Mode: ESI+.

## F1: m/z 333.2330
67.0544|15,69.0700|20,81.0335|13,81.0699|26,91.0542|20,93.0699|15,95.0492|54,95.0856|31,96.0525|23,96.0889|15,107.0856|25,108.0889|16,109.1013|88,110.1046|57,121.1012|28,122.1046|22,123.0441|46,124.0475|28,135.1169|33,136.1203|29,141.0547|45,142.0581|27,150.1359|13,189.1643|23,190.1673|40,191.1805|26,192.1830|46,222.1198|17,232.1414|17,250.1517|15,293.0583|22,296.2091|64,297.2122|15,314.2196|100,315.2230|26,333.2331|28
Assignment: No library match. No formula scored well. By mass alone: 135.1169 C10H15+, 123.0441 C7H7O2+, 109.1013 C8H13+, 107.0856 C8H11+, 95.0856 C7H11+, 95.0492 C6H7O+, 93.0699 C7H9+, 91.0542 C7H7+, 81.0699 C6H9+, 81.0335 C5H5O+, 69.0700 C5H9+, 67.0544 C5H7+. Commonly read as 91.0542 (benzyl or tropylium), though other structures fit. It comes off at 425 s.

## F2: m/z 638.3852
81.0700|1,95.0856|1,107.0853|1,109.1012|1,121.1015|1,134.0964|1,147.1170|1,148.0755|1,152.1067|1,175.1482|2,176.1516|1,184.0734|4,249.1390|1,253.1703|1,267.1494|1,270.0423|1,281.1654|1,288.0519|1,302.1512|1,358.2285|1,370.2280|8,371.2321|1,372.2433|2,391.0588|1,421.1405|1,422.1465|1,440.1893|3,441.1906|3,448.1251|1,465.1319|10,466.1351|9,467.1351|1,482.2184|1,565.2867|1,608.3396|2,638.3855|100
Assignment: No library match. No formula scored well. By mass alone: 152.1067 C9H14NO+, 147.1170 C11H15+, 134.0964 C9H12N+, 109.1012 C8H13+, 107.0853 C8H11+, 95.0856 C7H11+, 81.0700 C6H9+. It comes off at 434 s.

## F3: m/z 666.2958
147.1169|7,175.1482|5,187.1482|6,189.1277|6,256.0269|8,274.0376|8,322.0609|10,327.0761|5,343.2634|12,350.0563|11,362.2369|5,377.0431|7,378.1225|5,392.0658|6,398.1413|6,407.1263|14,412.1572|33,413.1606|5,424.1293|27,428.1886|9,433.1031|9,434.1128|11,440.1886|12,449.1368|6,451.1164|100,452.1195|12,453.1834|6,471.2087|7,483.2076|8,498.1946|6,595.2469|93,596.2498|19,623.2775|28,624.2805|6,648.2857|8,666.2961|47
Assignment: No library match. No formula scored well. By mass alone: 147.1169 C11H15+. It comes off at 431 s.

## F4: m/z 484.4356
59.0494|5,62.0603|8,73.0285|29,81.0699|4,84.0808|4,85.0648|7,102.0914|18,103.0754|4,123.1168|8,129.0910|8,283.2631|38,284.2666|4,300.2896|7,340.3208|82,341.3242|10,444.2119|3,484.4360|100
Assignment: Ion formula probably C29H58NO4+. Estimated probability 0.88. It comes off at 436 s.
Peak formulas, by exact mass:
m/z 484.4360 C29H58NO4+ (precursor)
m/z 340.3208 C21H42NO2+
m/z 300.2896 C18H38NO2+
m/z 283.2631 C18H35O2+
m/z 129.0910 C7H13O2+
m/z 123.1168 C9H15+
m/z 103.0754 C5H11O2+
m/z 102.0914 C5H12NO+
m/z 85.0648 C5H9O+
m/z 84.0808 C5H10N+
m/z 81.0699 C6H9+
m/z 73.0285 C3H5O2+
m/z 62.0603 C2H8NO+
m/z 59.0494 C3H7O+

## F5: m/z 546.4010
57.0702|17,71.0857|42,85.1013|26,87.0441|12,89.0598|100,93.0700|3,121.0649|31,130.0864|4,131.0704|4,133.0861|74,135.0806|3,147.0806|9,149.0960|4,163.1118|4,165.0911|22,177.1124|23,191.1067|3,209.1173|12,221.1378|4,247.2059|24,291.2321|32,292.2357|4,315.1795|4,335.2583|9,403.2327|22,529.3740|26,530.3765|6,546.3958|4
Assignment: [M+NH4]+ of C29H52O8; a weak lead is CCCCCCCCCc1ccc(OCCOCCOCCOCCOCCOCCOCCO)cc1 or something close to it. Likely class: Benzene and substituted derivatives. Estimated probability 0.52. It comes off at 426 s.
Candidates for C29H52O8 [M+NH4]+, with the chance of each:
CCCCCCCCCc1ccc(OCCOCCOCCOCCOCCOCCOCCO)cc1: 0.22
CCCCCCC(C)(C)c1ccc(OCCOCCOCCOCCOCCOCCOCCO)cc1: 0.18
not listed: 0.60
Peak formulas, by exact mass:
m/z 546.3958 C29H56NO8+ (precursor)
m/z 529.3740 C29H53O8+ loss of NH3
m/z 403.2327 C20H35O8+
m/z 291.2321 C19H31O2+
m/z 247.2059 C17H27O+
m/z 209.1173 C12H17O3+
m/z 165.0911 C10H13O2+
m/z 149.0960 C10H13O+
m/z 147.0806 C10H11O+
m/z 121.0649 C8H9O+
m/z 87.0441 C4H7O2+
m/z 85.1013 C6H13+
m/z 71.0857 C5H11+
m/z 57.0702 C4H9+

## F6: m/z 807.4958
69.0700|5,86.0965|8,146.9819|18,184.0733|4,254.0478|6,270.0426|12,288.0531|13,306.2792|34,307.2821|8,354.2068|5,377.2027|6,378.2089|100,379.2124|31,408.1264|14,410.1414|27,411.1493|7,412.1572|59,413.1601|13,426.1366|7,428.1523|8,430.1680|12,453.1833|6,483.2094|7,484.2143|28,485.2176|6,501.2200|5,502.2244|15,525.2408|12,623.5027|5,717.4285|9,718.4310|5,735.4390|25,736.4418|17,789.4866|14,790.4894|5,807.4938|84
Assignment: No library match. No formula scored well. Neutral losses: H2O to 789.4866. By mass alone: 86.0965 C5H12N+. It comes off at 429 s.

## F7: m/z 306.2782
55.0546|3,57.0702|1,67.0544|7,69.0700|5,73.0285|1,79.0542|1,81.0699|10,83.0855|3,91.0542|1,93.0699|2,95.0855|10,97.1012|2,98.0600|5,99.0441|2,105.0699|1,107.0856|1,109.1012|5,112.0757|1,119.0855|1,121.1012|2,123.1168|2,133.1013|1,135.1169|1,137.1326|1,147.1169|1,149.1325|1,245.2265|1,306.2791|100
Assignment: Ion formula probably C20H36NO+. Estimated probability 0.80. It comes off at 428 s.
Peak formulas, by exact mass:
m/z 306.2791 C20H36NO+ (precursor)
m/z 245.2265 C18H29+ loss of C2H7NO
m/z 149.1325 C11H17+
m/z 147.1169 C11H15+
m/z 137.1326 C10H17+
m/z 135.1169 C10H15+
m/z 133.1013 C10H13+
m/z 123.1168 C9H15+
m/z 119.0855 C9H11+
m/z 112.0757 C6H10NO+
m/z 109.1012 C8H13+
m/z 107.0856 C8H11+
m/z 105.0699 C8H9+
m/z 98.0600 C5H8NO+
m/z 97.1012 C7H13+
m/z 95.0855 C7H11+
m/z 93.0699 C7H9+
m/z 91.0542 C7H7+
m/z 83.0855 C6H11+
m/z 81.0699 C6H9+
m/z 79.0542 C6H7+
m/z 69.0700 C5H9+
m/z 67.0544 C5H7+
m/z 57.0702 C4H9+
m/z 55.0546 C4H7+

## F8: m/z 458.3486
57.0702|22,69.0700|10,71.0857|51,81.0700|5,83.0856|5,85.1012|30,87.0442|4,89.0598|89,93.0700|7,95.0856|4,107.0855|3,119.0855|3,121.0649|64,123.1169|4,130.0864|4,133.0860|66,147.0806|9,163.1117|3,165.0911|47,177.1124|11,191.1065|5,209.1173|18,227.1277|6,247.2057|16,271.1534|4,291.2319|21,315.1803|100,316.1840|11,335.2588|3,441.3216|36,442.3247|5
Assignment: [M+NH4]+ of C25H44O6; a weak lead is CCCCCCCCCc1ccc(OCCOCCOCCOCCOCCO)cc1 or something close to it. Estimated probability 0.51. It comes off at 426 s.
Candidates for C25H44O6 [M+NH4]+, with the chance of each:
CCCCCCC(C)(C)c1ccc(OCCOCCOCCOCCOCCO)cc1: 0.28
CCCCCCCCCc1ccc(OCCOCCOCCOCCOCCO)cc1: 0.14
not listed: 0.58
Peak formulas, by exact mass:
m/z 441.3216 C25H45O6+ loss of NH3
m/z 315.1803 C16H27O6+
m/z 271.1534 C14H23O5+
m/z 247.2057 C17H27O+
m/z 227.1277 C12H19O4+
m/z 209.1173 C12H17O3+
m/z 191.1065 C12H15O2+
m/z 165.0911 C10H13O2+
m/z 147.0806 C10H11O+
m/z 123.1169 C9H15+
m/z 121.0649 C8H9O+
m/z 93.0700 C7H9+
m/z 87.0442 C4H7O2+
m/z 85.1012 C6H13+
m/z 83.0856 C6H11+
m/z 81.0700 C6H9+
m/z 71.0857 C5H11+
m/z 69.0700 C5H9+
m/z 57.0702 C4H9+

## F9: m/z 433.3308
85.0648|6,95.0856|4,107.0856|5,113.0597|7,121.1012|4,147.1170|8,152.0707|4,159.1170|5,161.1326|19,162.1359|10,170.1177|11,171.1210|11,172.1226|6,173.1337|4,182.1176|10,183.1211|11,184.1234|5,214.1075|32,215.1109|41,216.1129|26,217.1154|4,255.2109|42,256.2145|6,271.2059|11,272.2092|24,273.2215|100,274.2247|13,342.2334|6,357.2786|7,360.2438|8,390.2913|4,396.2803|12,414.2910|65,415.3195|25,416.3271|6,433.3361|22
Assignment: Ion formula probably C27H45O4+. A better scan would help confirm this. It comes off at 437 s.

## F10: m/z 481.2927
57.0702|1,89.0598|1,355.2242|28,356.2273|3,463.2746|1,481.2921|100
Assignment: C28H42NaO5+; most likely C28H42O5 as [M+Na]+. No structure assigned. Estimated probability 0.82. It comes off at 438 s.
Candidates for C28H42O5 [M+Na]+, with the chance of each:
Chaxine B, CC(C)C(C)C=CC(C)C1CCC2C(=CC(=O)OC3(C)CCC(O)CC3=O)C(=O)CCC21C: 0.30
CC(C)C(C)C=CC(C)C1CCC2C(=CC(=O)OC3CCC(C)(O)C(=O)C3)C(=O)CCC21C: 0.05
not listed: 0.65
Peak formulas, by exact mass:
m/z 481.2921 C28H42NaO5+ (precursor)
m/z 355.2242 C21H32NaO3+

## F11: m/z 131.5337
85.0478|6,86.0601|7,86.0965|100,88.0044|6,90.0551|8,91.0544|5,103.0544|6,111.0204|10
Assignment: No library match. No formula scored well. It comes off at 433 s.

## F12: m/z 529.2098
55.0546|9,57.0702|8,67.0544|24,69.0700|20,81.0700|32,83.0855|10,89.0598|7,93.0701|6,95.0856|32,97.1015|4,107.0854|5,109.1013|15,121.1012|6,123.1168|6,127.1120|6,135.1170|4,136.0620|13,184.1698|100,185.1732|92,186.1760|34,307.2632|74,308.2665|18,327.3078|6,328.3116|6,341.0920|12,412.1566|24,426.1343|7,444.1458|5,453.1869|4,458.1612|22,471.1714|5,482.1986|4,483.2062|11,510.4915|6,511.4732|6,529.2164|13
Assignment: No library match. No formula scored well. By mass alone: 136.0620 C5H6N5+, 127.1120 C8H15O+, 123.1168 C9H15+, 109.1013 C8H13+, 95.0856 C7H11+, 93.0701 C7H9+, 89.0598 C4H9O2+, 83.0855 C6H11+, 81.0700 C6H9+, 69.0700 C5H9+, 67.0544 C5H7+, 57.0702 C4H9+, 55.0546 C4H7+. It comes off at 434 s.

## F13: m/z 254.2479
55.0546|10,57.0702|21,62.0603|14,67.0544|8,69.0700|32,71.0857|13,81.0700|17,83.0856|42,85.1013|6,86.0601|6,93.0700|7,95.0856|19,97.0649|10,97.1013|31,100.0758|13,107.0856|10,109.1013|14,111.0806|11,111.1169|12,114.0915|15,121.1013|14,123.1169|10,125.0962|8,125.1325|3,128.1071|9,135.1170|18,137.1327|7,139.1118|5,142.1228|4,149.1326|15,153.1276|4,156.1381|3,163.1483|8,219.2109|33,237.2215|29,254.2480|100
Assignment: C16H32NO+; most likely C16H31NO as [M+H]+. No structure assigned. Estimated probability 0.75. It comes off at 433 s.
Peak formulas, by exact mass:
m/z 254.2480 C16H32NO+ (precursor)
m/z 237.2215 C16H29O+ loss of NH3
m/z 219.2109 C16H27+ loss of H2O + NH3
m/z 156.1381 C9H18NO+ loss of C7H14
m/z 153.1276 C10H17O+
m/z 142.1228 C8H16NO+
m/z 139.1118 C9H15O+
m/z 137.1327 C10H17+
m/z 135.1170 C10H15+
m/z 128.1071 C7H14NO+
m/z 125.1325 C9H17+
m/z 125.0962 C8H13O+
m/z 123.1169 C9H15+
m/z 114.0915 C6H12NO+
m/z 111.1169 C8H15+
m/z 111.0806 C7H11O+
m/z 109.1013 C8H13+
m/z 107.0856 C8H11+
m/z 100.0758 C5H10NO+
m/z 97.1013 C7H13+
m/z 97.0649 C6H9O+
m/z 95.0856 C7H11+
m/z 93.0700 C7H9+
m/z 86.0601 C4H8NO+
m/z 85.1013 C6H13+
m/z 83.0856 C6H11+
m/z 81.0700 C6H9+
m/z 71.0857 C5H11+
m/z 69.0700 C5H9+
m/z 67.0544 C5H7+
m/z 62.0603 C2H8NO+
m/z 57.0702 C4H9+
m/z 55.0546 C4H7+

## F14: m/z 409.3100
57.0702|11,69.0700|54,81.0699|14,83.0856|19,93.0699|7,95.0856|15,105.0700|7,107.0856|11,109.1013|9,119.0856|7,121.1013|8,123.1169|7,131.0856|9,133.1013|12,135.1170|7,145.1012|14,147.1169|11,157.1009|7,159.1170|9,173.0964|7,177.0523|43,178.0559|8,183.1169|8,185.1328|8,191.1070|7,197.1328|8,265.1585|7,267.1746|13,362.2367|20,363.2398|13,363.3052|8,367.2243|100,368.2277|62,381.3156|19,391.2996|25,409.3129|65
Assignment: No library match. No formula scored well. Neutral losses: H2O to 391.2996, CO to 381.3156. By mass alone: 159.1170 C12H15+, 157.1009 C12H13+, 147.1169 C11H15+, 145.1012 C11H13+, 135.1170 C10H15+, 133.1013 C10H13+, 131.0856 C10H11+, 123.1169 C9H15+, 119.0856 C9H11+, 109.1013 C8H13+, 107.0856 C8H11+, 105.0700 C8H9+, 95.0856 C7H11+, 93.0699 C7H9+, 83.0856 C6H11+, 81.0699 C6H9+, 69.0700 C5H9+, 57.0702 C4H9+. It comes off at 432 s.

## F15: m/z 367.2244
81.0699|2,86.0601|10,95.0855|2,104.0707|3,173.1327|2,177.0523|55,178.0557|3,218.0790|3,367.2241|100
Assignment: Ion formula probably C22H32NaO3+. Likely class: Prenol lipids. Estimated probability 0.81. It comes off at 438 s.
Candidates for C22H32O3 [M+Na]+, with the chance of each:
Tricycloalternarene 4a, COC1CCC(=O)C2=C1OC1(C)CC=C(C(C)CCC=C(C)C)C1C2: 0.19
Tricycloalternarene 4b, COC1CCC2=C(CC3C(C(C)CCC=C(C)C)=CCC3(C)O2)C1=O: 0.16
not listed: 0.65
Peak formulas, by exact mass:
m/z 367.2241 C22H32NaO3+ (precursor)
m/z 177.0523 C8H10NaO3+
m/z 173.1327 C13H17+

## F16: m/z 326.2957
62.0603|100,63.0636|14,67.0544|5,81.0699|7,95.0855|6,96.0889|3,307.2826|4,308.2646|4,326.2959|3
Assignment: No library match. No formula scored well. By mass alone: 95.0855 C7H11+, 81.0699 C6H9+, 67.0544 C5H7+, 62.0603 C2H8NO+. It comes off at 430 s.

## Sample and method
Sample origin: Alternaria
Acquired on: Q Exactive
Study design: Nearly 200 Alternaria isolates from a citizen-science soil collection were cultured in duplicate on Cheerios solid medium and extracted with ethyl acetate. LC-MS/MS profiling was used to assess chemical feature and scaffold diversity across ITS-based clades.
Extract: ethyl acetate
Method: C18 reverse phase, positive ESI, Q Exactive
Time: 3 weeks
Material: fungal culture extract
Data set: Chemical and Genetic Fungal Diversity
Accession: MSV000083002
